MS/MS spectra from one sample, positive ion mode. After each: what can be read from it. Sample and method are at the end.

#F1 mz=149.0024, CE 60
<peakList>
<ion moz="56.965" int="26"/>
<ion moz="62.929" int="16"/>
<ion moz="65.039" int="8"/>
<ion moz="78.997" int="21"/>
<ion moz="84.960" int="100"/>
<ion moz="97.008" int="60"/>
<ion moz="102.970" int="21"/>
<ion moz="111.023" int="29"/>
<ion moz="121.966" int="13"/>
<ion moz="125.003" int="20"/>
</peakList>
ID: Probably not a sample metabolite as such: calcium adduct ion, CaC5H5N2O+. A better scan would help confirm this. The spectrum may be mixed. Retention 2.1 min.

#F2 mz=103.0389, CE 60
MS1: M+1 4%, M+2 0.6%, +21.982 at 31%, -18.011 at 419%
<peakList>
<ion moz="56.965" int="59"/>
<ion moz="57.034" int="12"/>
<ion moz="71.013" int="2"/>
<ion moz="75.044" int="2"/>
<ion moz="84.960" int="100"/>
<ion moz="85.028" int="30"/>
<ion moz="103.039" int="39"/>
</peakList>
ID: Mass differences fit H2O to 85.028, CH2O2 to 57.034. Main product ions: 85.028 C4H5O2+, 57.034 C3H5O+. Ion C4H7O3+, likely [M+H]+ of C4H6O3; structure open. Much of the strong signal is not assigned to this ion. Retention 2.1 min.

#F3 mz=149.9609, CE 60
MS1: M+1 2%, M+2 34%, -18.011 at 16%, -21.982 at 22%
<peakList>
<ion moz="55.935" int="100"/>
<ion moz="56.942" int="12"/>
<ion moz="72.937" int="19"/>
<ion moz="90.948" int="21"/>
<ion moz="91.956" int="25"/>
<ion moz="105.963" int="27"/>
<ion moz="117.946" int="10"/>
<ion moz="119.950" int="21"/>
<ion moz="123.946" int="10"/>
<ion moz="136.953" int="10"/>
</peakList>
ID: Reads as inorganic or metal-containing ion. Retention 2.1 min.

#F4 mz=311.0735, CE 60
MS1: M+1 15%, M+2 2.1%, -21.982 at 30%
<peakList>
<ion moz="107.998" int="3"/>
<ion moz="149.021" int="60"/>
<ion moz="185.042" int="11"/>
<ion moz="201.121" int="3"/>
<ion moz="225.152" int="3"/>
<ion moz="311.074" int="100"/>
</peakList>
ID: Mass differences fit C6H10O5 to 149.021. Fragment formulas: 185.042 C6H10NaO5+, 149.021 C6H6NaO3+. [M+Na]+ of C12H16O8; a weak lead is Cc1occc(=O)c1OC1OC(CO)C(O)C(O)C1O or something close to it. Retention 2.2 min.
Candidates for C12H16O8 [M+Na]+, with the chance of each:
  Cc1occc(=O)c1OC1OC(CO)C(O)C(O)C1O: 38%
  Glucosylisomaltol, CC(=O)c1occc1OC1OC(CO)C(O)C(O)C1O: 10%
  4-(beta-d-glucopyranosyloxy)-6-methyl-2h-pyran-2-one, Cc1cc(OC2OC(CO)C(O)C(O)C2O)cc(=O)o1: 4%
  other: 48%

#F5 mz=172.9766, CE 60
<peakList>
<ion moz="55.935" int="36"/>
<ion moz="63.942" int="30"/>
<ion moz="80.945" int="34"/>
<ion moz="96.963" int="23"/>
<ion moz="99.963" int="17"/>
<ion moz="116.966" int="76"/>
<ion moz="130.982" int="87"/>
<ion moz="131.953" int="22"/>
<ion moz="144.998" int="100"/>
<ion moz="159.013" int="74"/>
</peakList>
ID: Reads as inorganic or metal-containing ion. The spectrum may be mixed. Retention 2.2 min.

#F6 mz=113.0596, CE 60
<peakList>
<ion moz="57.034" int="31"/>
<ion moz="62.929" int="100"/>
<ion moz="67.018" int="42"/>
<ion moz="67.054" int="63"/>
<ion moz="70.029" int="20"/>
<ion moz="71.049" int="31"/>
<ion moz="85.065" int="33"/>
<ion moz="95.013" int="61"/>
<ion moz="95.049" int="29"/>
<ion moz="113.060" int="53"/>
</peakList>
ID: Mass differences fit CO to 85.065, C2H2O to 71.049, CH2O2 to 67.054, C2H6O to 67.018. Peaks explained: 67.054 C5H7+, 67.018 C4H3O+. Ion C6H9O2+, likely [M+H]+ of C6H8O2; structure open. The spectrum may be mixed. Retention 2.2 min.

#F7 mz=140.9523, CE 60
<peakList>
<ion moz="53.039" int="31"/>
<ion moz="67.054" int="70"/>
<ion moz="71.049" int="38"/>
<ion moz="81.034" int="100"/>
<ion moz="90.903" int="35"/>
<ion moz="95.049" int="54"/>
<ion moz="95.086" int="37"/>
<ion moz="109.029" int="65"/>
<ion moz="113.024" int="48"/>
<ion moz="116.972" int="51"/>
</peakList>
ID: No confident formula. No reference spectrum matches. The spectrum may be mixed. Retention 2.2 min.

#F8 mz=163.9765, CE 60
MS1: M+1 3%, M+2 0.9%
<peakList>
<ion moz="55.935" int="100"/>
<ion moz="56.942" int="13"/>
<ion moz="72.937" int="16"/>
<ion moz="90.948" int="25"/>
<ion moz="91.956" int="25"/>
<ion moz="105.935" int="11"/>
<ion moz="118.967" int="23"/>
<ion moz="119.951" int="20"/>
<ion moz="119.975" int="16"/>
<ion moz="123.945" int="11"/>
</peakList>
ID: Reads as inorganic or metal-containing ion. Retention 2.2 min.

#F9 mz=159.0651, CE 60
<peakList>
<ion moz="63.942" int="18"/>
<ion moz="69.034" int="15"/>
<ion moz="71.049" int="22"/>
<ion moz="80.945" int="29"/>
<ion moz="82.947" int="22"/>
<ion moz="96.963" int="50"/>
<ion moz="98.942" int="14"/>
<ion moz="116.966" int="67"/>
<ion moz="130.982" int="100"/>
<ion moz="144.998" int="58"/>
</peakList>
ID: Fragment formulas: 71.049 C4H7O+, 69.034 C4H5O+. Best ion formula, uncertain: C7H11O4+. Much of the strong signal is not assigned to this ion. The spectrum may be mixed. Retention 2.2 min.

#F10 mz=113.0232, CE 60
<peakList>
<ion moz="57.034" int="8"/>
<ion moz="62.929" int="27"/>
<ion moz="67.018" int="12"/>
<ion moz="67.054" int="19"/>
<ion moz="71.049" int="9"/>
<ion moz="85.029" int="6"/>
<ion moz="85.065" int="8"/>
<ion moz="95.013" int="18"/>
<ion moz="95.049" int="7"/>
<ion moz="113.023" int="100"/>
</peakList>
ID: Mass differences fit H2O to 95.013, CH2O2 to 67.018. Fragment formulas: 95.013 C5H3O2+, 85.029 C4H5O2+, 67.018 C4H3O+, 57.034 C3H5O+. Ion C5H5O3+, likely [M+H]+ of C5H4O3; structure open. The spectrum may be mixed. Retention 2.2 min.

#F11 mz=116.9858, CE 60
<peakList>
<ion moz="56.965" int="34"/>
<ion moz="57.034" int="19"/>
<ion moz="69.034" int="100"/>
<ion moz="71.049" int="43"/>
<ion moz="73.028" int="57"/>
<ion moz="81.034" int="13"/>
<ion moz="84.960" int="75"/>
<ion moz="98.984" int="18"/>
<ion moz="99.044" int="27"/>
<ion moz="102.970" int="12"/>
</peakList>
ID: Reads as inorganic or metal-containing ion. A better scan would help confirm this. The spectrum may be mixed. Retention 2.2 min.

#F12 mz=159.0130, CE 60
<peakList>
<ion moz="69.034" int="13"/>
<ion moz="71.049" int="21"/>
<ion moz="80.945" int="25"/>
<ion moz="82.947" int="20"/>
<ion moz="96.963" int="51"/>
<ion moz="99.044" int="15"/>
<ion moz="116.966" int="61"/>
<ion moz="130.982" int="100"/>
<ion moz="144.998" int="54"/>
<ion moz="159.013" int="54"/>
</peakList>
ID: Reads as inorganic or metal-containing ion. The spectrum may be mixed. Retention 2.2 min.

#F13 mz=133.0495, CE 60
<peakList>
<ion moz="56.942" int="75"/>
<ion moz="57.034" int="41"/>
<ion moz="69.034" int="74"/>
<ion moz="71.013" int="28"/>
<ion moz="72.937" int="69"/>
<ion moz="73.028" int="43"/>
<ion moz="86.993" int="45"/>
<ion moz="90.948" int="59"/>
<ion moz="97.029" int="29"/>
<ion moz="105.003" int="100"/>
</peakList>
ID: Mass differences fit C2H4O2 to 73.028, CH2O2 + H2O to 69.034. Peaks explained: 73.028 C3H5O2+, 69.034 C4H5O+. Composition C5H9O4+; not identified further. Much of the strong signal is not assigned to this ion. The spectrum may be mixed. Retention 2.2 min.

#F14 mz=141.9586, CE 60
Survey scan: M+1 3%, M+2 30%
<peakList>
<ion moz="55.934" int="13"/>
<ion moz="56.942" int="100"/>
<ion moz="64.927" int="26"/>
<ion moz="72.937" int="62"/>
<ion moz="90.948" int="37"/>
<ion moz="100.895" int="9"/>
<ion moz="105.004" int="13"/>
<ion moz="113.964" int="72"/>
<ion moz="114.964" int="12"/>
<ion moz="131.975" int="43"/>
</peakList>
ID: Reads as inorganic or metal-containing ion. Retention 2.2 min.

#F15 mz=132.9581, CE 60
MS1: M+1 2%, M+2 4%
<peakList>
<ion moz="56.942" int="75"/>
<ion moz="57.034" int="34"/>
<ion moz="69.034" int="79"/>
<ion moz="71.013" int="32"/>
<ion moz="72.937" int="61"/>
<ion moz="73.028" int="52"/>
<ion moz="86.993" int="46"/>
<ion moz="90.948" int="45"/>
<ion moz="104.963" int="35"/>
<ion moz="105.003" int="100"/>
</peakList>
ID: Probably not a sample metabolite as such: iron adduct ion, FeC2H5O3+. Retention 2.2 min.

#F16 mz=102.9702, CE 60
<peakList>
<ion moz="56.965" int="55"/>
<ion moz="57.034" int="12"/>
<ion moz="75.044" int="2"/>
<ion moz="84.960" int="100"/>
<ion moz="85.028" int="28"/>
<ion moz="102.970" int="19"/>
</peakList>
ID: Reads as inorganic or metal-containing ion. The spectrum may be mixed. Retention 2.2 min.

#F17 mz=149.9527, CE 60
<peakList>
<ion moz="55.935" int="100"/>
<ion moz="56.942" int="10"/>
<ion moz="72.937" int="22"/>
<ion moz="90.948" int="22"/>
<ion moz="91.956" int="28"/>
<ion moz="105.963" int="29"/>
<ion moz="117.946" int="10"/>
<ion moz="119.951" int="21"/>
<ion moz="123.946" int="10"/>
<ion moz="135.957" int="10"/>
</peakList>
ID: Reads as inorganic or metal-containing ion. The spectrum may be mixed. Retention 2.2 min.

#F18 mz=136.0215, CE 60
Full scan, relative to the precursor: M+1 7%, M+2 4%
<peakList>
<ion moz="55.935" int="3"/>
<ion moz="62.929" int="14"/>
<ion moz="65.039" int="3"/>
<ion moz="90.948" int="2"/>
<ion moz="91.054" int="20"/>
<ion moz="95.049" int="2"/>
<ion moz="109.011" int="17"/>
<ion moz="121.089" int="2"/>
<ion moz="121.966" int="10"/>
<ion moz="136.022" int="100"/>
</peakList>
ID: Mass differences fit HCN to 109.011. Main product ions: 109.011 C6H5S+, 65.039 C5H5+. Best ion formula, uncertain: C7H6NS+. Retention 2.2 min.

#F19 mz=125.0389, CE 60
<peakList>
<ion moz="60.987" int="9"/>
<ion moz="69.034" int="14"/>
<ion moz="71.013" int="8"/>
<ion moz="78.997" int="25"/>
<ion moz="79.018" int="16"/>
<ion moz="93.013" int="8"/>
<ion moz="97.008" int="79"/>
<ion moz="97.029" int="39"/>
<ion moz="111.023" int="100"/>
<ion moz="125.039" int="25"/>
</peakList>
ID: Probably not a sample metabolite as such: aluminium adduct ion, AlC2H10O4+. The spectrum may be mixed. Retention 2.2 min.

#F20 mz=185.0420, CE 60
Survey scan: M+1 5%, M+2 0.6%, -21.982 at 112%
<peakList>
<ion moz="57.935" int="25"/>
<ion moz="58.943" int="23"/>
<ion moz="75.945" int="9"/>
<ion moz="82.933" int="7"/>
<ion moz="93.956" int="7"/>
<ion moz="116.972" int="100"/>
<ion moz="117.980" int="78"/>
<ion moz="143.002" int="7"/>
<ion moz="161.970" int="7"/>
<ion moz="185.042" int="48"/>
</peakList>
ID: Composition C6H10NaO5+; not identified further. This ion alone may not settle the call. Much of the strong signal is not assigned to this ion. Retention 2.2 min.

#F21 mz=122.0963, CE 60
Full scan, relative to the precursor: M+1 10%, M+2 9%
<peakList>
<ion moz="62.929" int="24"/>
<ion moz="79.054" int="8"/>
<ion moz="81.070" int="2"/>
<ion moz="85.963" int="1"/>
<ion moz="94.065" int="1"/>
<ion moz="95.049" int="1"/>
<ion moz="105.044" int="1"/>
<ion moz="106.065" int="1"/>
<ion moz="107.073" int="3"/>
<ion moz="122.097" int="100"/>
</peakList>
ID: Main product ions: 106.065 C7H8N+, 81.070 C6H9+, 79.054 C6H7+. Ion C8H12N+, likely [M+H]+ of C8H11N; structure open. Retention 2.2 min.

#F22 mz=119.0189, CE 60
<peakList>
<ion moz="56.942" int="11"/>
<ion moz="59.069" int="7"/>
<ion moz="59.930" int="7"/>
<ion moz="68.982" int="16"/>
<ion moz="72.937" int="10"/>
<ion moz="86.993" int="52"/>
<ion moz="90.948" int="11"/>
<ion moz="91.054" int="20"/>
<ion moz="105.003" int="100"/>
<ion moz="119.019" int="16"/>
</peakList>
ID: Probably not a sample metabolite as such: magnesium adduct ion, MgC2H7O4+. The spectrum may be mixed. Retention 2.3 min.

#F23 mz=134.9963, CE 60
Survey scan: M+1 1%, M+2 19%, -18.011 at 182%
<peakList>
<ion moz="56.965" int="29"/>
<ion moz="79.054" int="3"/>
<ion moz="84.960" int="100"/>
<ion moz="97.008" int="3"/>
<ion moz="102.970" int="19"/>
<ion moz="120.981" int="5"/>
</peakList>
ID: Probably not a sample metabolite as such: calcium adduct ion, CaC2H7O4+. Retention 2.3 min.

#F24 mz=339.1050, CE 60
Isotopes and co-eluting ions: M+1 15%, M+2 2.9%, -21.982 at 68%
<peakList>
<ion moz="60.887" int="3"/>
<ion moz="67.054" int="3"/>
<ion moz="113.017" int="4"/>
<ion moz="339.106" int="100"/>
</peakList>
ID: Best ion formula, uncertain: C14H20NaO8+. A better scan would help confirm this. Retention 2.3 min.

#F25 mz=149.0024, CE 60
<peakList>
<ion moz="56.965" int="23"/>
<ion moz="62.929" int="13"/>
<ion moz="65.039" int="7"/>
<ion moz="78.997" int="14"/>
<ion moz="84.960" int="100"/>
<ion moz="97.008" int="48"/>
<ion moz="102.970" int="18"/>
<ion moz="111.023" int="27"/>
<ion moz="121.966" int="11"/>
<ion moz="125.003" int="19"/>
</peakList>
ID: Probably not a sample metabolite as such: calcium adduct ion, CaC5H5N2O+. A better scan would help confirm this. The spectrum may be mixed. Retention 2.3 min.

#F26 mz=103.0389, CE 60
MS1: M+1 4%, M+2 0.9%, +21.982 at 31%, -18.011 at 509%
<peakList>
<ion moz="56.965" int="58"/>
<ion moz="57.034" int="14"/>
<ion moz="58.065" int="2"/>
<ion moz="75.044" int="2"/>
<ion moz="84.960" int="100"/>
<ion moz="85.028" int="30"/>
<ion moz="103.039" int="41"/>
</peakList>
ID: Mass differences fit H2O to 85.028, CH2O2 to 57.034. Main product ions: 85.028 C4H5O2+, 57.034 C3H5O+. Ion C4H7O3+, likely [M+H]+ of C4H6O3; structure open. Much of the strong signal is not assigned to this ion. Retention 2.3 min.

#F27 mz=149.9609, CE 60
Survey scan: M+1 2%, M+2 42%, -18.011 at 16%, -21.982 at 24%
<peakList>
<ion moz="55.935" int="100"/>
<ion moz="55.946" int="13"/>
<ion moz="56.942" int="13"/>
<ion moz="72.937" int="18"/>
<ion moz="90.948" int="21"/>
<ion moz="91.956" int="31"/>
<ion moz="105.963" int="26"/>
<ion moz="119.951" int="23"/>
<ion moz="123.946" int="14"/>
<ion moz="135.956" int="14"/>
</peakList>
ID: Reads as inorganic or metal-containing ion. Retention 2.3 min.

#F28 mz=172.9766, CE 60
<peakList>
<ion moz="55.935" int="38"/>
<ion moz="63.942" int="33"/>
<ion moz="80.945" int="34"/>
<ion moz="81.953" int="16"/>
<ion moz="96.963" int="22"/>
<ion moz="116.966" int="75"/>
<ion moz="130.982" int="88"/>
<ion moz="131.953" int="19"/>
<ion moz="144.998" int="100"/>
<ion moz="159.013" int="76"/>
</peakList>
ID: Reads as inorganic or metal-containing ion. The spectrum may be mixed. Retention 2.3 min.

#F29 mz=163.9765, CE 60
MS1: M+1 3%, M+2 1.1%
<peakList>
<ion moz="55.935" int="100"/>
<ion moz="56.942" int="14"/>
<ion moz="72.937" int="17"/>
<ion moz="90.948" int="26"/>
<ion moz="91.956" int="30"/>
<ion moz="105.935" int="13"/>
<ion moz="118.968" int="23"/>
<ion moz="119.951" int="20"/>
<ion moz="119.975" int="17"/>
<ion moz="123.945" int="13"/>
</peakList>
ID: Reads as inorganic or metal-containing ion. Retention 2.3 min.

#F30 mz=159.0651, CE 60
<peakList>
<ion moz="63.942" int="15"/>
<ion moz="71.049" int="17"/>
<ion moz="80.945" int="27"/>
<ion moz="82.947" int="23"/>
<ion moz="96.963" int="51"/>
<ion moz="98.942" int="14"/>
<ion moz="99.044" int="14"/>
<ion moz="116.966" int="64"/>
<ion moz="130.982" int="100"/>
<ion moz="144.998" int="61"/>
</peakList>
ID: Peaks explained: 99.044 C5H7O2+, 71.049 C4H7O+. Best ion formula, uncertain: C7H11O4+. Much of the strong signal is not assigned to this ion. The spectrum may be mixed. Retention 2.3 min.

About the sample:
Organism or sample type: Cormus domestica
Acquired on: Thermo Q Exactive Orbitrap
Run details: method: positive mode, data-dependent top5 MS2; material: fruit; extract: ethanol:water 4:1; time: T2 (ripening stage 2); chromatography: Reversed phase; ACQUITY UPLC BEH C18 (100 x 2.1mm,1.7um)
Title: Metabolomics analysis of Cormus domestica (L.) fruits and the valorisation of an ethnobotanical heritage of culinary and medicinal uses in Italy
